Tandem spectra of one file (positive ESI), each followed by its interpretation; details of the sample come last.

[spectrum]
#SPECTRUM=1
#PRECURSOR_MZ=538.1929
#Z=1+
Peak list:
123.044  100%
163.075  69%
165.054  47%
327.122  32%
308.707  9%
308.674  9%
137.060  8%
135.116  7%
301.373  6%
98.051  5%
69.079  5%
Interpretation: Tentative composition C25H32NO12+. It comes off at 186 s.
Assigned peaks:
  123.044: C7H7O2+
  135.116: C10H15+
  137.060: C8H9O2+
  163.075: C10H11O2+
  165.054: C9H9O3+
  327.122: C19H19O5+

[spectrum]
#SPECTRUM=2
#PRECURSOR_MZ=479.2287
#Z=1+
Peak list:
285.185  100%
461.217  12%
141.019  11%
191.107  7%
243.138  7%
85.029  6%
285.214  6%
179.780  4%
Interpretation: Ion formula C25H35O9+; adduct and structure open. This scan alone may not settle the call. It comes off at 213 s.
Assigned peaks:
  85.029: C4H5O2+
  141.019: C6H5O4+
  191.107: C12H15O2+
  243.138: C16H19O2+
  285.185: C19H25O2+
  461.217: C25H33O8+ loss of H2O

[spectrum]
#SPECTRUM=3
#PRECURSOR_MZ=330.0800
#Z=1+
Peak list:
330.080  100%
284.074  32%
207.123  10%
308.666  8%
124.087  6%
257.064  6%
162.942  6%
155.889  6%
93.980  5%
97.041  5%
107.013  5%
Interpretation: Neutral losses: CH2O2 to 284.074. Fragments with one fitting formula: 124.087 C6H10N3+. It comes off at 220 s.

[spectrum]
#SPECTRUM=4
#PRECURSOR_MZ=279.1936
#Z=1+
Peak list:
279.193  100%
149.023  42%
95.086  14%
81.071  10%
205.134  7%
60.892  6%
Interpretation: Tentative composition C15H28NaO3+. This ion alone may not settle the call. It comes off at 299 s.

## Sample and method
Source: Homo sapiens
Mass spectrometer: Q Exactive
Study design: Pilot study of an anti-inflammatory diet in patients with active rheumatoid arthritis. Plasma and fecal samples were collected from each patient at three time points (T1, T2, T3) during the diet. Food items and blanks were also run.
Run details: material: blood plasma; time: visit T1; extract: methanol-water (1:1); treatment: anti-inflammatory diet; method: C18 reverse phase, ESI positive, Q Exactive; clinical group: rheumatoid arthritis
Project: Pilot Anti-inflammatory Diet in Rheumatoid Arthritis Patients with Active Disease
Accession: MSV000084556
